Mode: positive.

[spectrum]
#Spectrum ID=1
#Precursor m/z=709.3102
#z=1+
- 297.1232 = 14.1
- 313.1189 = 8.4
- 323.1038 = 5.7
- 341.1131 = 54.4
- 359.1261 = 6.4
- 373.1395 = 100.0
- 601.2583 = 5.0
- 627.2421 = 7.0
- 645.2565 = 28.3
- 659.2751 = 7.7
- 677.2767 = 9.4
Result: Best ion formula, uncertain: C35H49O15+. A better scan would help confirm this. Much of the strong signal is not assigned to this ion. Elutes at 322 s.

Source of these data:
Organism: Hibiscus sabdariffa
MS platform: Orbitrap Fusion
Study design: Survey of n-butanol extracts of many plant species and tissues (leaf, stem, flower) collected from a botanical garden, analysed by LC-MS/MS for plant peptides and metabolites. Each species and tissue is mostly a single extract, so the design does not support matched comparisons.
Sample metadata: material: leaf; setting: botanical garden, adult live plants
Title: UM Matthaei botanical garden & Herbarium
